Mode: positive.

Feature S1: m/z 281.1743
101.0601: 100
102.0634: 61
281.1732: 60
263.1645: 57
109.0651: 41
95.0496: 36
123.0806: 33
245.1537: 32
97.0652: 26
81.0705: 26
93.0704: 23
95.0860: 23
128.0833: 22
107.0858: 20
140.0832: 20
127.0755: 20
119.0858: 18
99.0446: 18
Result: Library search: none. No formula scored well. Mass differences fit H2O to 263.1645, 2 H2O to 245.1537. Low-mass fragments fit 127.0755 C7H11O2+, 119.0858 C9H11+, 109.0651 C7H9O+, 107.0858 C8H11+, 101.0601 C5H9O2+, 99.0446 C5H7O2+, 97.0652 C6H9O+, 95.0860 C7H11+, 95.0496 C6H7O+, 93.0704 C7H9+, 81.0705 C6H9+. Elutes at 6.8 min.

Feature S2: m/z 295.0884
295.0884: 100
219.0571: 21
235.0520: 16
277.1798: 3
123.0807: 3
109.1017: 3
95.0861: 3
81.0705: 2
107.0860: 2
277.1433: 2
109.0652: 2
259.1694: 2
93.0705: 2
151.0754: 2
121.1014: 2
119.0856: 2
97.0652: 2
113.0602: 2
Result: Ion formula probably C18H16O2P+. Elutes at 7.4 min.

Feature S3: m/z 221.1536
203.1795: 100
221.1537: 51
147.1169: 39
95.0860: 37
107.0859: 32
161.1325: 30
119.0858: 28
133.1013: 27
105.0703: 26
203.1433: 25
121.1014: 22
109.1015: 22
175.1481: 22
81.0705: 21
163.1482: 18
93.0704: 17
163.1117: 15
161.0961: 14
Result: The ion is C14H21O2+. (p = 1.00). Elutes at 7.8 min.
Fragment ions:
  221.1537: C14H21O2+ precursor
  203.1433: C14H19O+ (loss of H2O)
  175.1481: C13H19+ (loss of CH2O2)
  163.1482: C12H19+ (loss of C2H2O2)
  163.1117: C11H15O+ (loss of C3H6O)
  161.1325: C12H17+ (loss of C2H4O2)
  161.0961: C11H13O+ (loss of C3H8O)
  147.1169: C11H15+ (loss of C3H6O2)
  119.0858: C9H11+
  109.1015: C8H13+
  107.0859: C8H11+
  105.0703: C8H9+
  95.0860: C7H11+
  93.0704: C7H9+
  81.0705: C6H9+

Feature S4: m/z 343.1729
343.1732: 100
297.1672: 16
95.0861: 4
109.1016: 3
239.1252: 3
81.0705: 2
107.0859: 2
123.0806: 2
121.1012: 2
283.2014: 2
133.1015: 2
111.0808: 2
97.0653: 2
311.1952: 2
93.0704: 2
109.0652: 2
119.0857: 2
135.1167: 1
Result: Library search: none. Candidate ion formulas, none certain: C21H27O2S+ 0.33; C15H28NaO7+ 0.20. Mass differences fit CH2O2 to 297.1672. Low-mass fragments fit 119.0857 C9H11+, 111.0808 C7H11O+, 109.1016 C8H13+, 109.0652 C7H9O+, 107.0859 C8H11+, 97.0653 C6H9O+, 95.0861 C7H11+, 93.0704 C7H9+, 81.0705 C6H9+. Elutes at 7.9 min.

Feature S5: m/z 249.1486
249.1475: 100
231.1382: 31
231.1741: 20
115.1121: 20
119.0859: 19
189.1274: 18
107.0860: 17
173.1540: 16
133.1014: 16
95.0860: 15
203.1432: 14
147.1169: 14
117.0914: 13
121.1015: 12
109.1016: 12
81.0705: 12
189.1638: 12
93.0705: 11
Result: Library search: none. No formula scored well. Mass differences fit H2O to 231.1382, CH2O2 to 203.1432, C2H4O2 to 189.1274. Low-mass fragments fit 173.1540 C10H21O2+, 147.1169 C11H15+, 119.0859 C9H11+, 117.0914 C6H13O2+, 115.1121 C7H15O+, 109.1016 C8H13+, 107.0860 C8H11+, 95.0860 C7H11+, 93.0705 C7H9+, 81.0705 C6H9+. Elutes at 8.1 min.

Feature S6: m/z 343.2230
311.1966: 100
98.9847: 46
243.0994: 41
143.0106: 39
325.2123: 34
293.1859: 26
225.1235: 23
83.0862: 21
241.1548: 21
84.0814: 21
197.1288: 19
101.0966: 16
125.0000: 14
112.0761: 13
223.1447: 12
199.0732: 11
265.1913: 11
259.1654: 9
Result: Likely formula C17H30N2O5 ([M+H]+, ion C17H31N2O5+). This scan alone may not settle the call. (p = 0.76). Elutes at 8.1 min.
Fragment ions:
  325.2123: C17H29N2O4+ (loss of H2O)
  311.1966: C16H27N2O4+ (loss of CH4O)
  293.1859: C16H25N2O3+ (loss of CH6O2)
  265.1913: C15H25N2O2+ (loss of C2H6O3)
  259.1654: C12H23N2O4+ (loss of C5H8O)
  241.1548: C12H21N2O3+
  225.1235: C11H17N2O3+
  223.1447: C12H19N2O2+
  197.1288: C10H17N2O2+
  112.0761: C6H10NO+
  101.0966: C6H13O+
  84.0814: C5H10N+
  83.0862: C6H11+

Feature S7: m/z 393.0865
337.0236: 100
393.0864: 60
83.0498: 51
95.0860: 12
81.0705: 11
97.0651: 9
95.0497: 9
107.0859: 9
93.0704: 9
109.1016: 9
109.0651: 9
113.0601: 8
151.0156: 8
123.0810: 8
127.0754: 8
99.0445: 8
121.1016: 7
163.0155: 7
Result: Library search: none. Candidate ion formulas, none certain: C15H23O8P2+ 0.16. Low-mass fragments fit 127.0754 C7H11O2+, 113.0601 C6H9O2+, 109.1016 C8H13+, 109.0651 C7H9O+, 107.0859 C8H11+, 99.0445 C5H7O2+, 97.0651 C6H9O+, 95.0860 C7H11+, 95.0497 C6H7O+, 93.0704 C7H9+, 83.0498 C5H7O+, 81.0705 C6H9+. Elutes at 8.3 min.

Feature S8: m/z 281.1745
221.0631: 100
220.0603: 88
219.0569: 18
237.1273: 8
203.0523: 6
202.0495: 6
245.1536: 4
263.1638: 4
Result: The ion is C16H25O4+. This scan alone may not settle the call. Elutes at 8.3 min.

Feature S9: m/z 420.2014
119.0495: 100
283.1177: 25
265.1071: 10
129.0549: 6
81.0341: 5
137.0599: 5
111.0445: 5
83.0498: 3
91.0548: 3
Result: Likely formula C22H26O7 ([M+NH4]+, ion C22H30NO7+). (p = 0.80). Elutes at 8.3 min.
Fragment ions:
  283.1177: C14H19O6+
  265.1071: C14H17O5+
  137.0599: C8H9O2+
  129.0549: C6H9O3+
  119.0495: C8H7O+
  111.0445: C6H7O2+
  81.0341: C5H5O+

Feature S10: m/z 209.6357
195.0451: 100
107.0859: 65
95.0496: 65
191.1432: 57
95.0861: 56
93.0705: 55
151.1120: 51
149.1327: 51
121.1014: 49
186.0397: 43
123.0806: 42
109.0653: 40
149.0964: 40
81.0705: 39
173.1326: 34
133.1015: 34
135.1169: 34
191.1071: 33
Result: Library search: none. No formula scored well. Elutes at 8.4 min.

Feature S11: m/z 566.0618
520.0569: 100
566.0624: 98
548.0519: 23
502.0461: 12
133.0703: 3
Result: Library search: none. No formula scored well. Mass differences fit H2O to 548.0519, CH2O2 to 520.0569, CH2O2 + H2O to 502.0461. Elutes at 8.9 min.

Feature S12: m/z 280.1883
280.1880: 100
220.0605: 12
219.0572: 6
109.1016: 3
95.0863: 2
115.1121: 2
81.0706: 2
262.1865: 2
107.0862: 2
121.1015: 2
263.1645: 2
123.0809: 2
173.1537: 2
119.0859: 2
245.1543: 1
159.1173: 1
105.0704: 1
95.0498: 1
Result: The ion is C14H27NNaO3+. Another ion of the same compound would help confirm this. Elutes at 9.1 min.

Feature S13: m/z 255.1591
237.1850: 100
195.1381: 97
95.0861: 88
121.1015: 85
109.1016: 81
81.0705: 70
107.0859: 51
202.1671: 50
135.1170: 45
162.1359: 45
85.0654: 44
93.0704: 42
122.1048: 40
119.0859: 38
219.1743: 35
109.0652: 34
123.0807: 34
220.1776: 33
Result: Ion formula probably C14H23O4+. (p = 0.81). Elutes at 9.6 min.
Fragment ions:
  195.1381: C12H19O2+ (loss of C2H4O2)
  135.1170: C10H15+
  119.0859: C9H11+
  109.1016: C8H13+
  109.0652: C7H9O+
  107.0859: C8H11+
  95.0861: C7H11+
  93.0704: C7H9+
  85.0654: C5H9O+
  81.0705: C6H9+

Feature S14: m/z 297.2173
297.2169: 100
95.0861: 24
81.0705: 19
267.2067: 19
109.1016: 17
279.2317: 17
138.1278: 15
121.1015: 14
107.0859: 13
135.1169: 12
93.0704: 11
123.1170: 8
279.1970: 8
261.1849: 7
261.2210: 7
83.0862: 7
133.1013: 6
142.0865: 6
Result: Ion formula probably C16H29N2O3+. The call may need more than this one scan. (p = 0.65). Elutes at 9.6 min.
Fragment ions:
  297.2169: C16H29N2O3+ precursor
  267.2067: C15H27N2O2+ (loss of CH2O)
  142.0865: C7H12NO2+
  138.1278: C9H16N+
  135.1169: C10H15+
  123.1170: C9H15+
  109.1016: C8H13+
  107.0859: C8H11+
  95.0861: C7H11+
  93.0704: C7H9+
  83.0862: C6H11+
  81.0705: C6H9+

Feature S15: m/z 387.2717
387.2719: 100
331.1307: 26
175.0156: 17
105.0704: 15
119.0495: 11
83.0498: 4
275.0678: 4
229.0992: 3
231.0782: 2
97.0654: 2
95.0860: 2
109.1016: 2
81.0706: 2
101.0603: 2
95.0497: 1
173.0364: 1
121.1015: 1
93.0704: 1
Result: The ion is C19H40NaO6+. Another ion of the same compound would help confirm this. Elutes at 9.6 min.

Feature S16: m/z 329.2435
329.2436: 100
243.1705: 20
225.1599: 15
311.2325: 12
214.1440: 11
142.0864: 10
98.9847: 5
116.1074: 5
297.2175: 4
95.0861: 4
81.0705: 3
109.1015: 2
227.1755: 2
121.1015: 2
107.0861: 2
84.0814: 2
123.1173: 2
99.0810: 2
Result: Likely formula C17H32N2O4 ([M+H]+, ion C17H33N2O4+). (p = 0.75). Elutes at 9.7 min.
Fragment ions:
  329.2436: C17H33N2O4+ precursor
  297.2175: C16H29N2O3+ (loss of CH4O)
  243.1705: C12H23N2O3+ (loss of C5H10O)
  227.1755: C12H23N2O2+
  225.1599: C12H21N2O2+
  214.1440: C11H20NO3+
  142.0864: C7H12NO2+
  123.1173: C9H15+
  116.1074: C6H14NO+
  109.1015: C8H13+
  107.0861: C8H11+
  99.0810: C6H11O+
  95.0861: C7H11+
  84.0814: C5H10N+
  81.0705: C6H9+

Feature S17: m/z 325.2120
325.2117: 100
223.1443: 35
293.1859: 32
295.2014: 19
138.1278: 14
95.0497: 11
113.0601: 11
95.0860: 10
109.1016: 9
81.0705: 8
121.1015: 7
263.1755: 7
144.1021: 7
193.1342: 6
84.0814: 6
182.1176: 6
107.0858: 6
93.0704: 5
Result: Ion formula probably C17H29N2O4+. (p = 0.59). Elutes at 9.8 min.
Fragment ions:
  325.2117: C17H29N2O4+ precursor
  295.2014: C16H27N2O3+ (loss of CH2O)
  293.1859: C16H25N2O3+ (loss of CH4O)
  263.1755: C15H23N2O2+ (loss of C2H6O2)
  223.1443: C12H19N2O2+
  193.1342: C11H17N2O+
  182.1176: C10H16NO2+
  144.1021: C7H14NO2+
  138.1278: C9H16N+
  113.0601: C6H9O2+
  109.1016: C8H13+
  107.0858: C8H11+
  95.0860: C7H11+
  95.0497: C6H7O+
  93.0704: C7H9+
  84.0814: C5H10N+
  81.0705: C6H9+

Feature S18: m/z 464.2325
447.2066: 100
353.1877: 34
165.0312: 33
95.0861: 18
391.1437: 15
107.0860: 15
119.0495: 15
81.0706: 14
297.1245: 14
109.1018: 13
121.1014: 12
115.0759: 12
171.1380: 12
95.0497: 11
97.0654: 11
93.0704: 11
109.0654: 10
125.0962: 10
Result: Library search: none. No formula scored well. Mass differences fit NH3 to 447.2066. Low-mass fragments fit 171.1380 C10H19O2+, 125.0962 C8H13O+, 115.0759 C6H11O2+, 109.1018 C8H13+, 109.0654 C7H9O+, 107.0860 C8H11+, 97.0654 C6H9O+, 95.0861 C7H11+, 95.0497 C6H7O+, 93.0704 C7H9+, 81.0706 C6H9+. Elutes at 9.9 min.

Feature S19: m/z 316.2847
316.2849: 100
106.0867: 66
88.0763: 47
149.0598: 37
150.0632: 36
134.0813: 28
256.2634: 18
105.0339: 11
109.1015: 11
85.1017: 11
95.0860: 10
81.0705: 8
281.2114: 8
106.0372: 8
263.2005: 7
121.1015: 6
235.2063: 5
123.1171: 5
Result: Ion formula probably C18H38NO3+. (p = 0.87). Elutes at 9.9 min.
Fragment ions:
  316.2849: C18H38NO3+ precursor
  256.2634: C16H34NO+ (loss of C2H4O2)
  235.2063: C16H27O+ (loss of C2H11NO2)
  134.0813: C5H12NO3+
  123.1171: C9H15+
  109.1015: C8H13+
  106.0867: C4H12NO2+
  95.0860: C7H11+
  88.0763: C4H10NO+
  85.1017: C6H13+
  81.0705: C6H9+

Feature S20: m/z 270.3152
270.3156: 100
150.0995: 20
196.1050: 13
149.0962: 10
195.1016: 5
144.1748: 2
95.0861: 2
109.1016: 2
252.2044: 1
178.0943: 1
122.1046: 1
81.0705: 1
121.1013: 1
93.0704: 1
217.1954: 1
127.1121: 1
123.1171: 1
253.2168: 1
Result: Ion formula probably C18H40N+. Elutes at 9.9 min.

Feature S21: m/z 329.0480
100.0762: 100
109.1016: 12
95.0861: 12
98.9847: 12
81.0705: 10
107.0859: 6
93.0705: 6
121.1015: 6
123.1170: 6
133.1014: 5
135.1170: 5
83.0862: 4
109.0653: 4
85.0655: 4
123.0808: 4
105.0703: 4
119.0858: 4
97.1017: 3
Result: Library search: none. No formula scored well. Low-mass fragments fit 123.1170 C9H15+, 109.1016 C8H13+, 107.0859 C8H11+, 100.0762 C5H10NO+, 95.0861 C7H11+, 93.0705 C7H9+, 81.0705 C6H9+. Elutes at 10.1 min.

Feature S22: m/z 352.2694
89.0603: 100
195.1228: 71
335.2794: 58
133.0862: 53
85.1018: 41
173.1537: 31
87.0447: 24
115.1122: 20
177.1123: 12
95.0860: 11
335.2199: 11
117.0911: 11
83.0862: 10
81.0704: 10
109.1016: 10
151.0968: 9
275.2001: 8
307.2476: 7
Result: Ion formula probably C17H38NO6+. The call may need more than this one scan. (p = 0.63). Elutes at 10.1 min.
Fragment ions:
  195.1228: C8H19O5+
  177.1123: C8H17O4+
  173.1537: C10H21O2+
  151.0968: C6H15O4+
  117.0911: C6H13O2+
  115.1122: C7H15O+
  109.1016: C8H13+
  95.0860: C7H11+
  89.0603: C4H9O2+
  87.0447: C4H7O2+
  85.1018: C6H13+
  83.0862: C6H11+
  81.0704: C6H9+

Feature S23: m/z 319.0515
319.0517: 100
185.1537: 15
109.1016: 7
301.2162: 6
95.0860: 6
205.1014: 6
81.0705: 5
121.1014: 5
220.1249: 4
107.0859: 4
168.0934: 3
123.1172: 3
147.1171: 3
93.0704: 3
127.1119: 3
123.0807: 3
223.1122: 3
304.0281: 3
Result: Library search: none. No formula scored well. Low-mass fragments fit 109.1016 C8H13+, 107.0859 C8H11+, 95.0860 C7H11+, 93.0704 C7H9+, 81.0705 C6H9+. Elutes at 10.2 min.

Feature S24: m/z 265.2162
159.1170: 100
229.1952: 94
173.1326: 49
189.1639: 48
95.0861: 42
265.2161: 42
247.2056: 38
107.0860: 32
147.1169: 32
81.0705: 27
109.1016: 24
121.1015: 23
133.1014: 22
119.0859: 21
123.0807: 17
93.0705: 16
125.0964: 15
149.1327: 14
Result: The ion is C17H29O2+. (p = 0.99). Elutes at 10.2 min.
Fragment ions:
  265.2161: C17H29O2+ precursor
  247.2056: C17H27O+ (loss of H2O)
  229.1952: C17H25+ (loss of 2 H2O)
  189.1639: C14H21+ (loss of C3H8O2)
  149.1327: C11H17+
  147.1169: C11H15+
  125.0964: C8H13O+
  119.0859: C9H11+
  109.1016: C8H13+
  107.0860: C8H11+
  95.0861: C7H11+
  93.0705: C7H9+
  81.0705: C6H9+

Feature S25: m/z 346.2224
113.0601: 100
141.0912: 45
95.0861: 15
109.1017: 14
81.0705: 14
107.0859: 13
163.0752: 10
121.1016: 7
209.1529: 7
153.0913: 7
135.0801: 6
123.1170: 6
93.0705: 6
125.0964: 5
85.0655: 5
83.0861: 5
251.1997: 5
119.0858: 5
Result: Likely formula C17H28O6 ([M+NH4]+, ion C17H32NO6+). (p = 0.88). Elutes at 10.2 min.
Fragment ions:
  163.0752: C10H11O2+
  153.0913: C9H13O2+
  141.0912: C8H13O2+
  125.0964: C8H13O+
  123.1170: C9H15+
  119.0858: C9H11+
  113.0601: C6H9O2+
  109.1017: C8H13+
  107.0859: C8H11+
  95.0861: C7H11+
  93.0705: C7H9+
  85.0655: C5H9O+
  83.0861: C6H11+
  81.0705: C6H9+

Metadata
Source given for the study: Lingulodinium
Acquired on: Q Exactive
Method: positive mode
Material: sea spray aerosol (PPL extracted)
Setting: coastal pier, red tide bloom
Data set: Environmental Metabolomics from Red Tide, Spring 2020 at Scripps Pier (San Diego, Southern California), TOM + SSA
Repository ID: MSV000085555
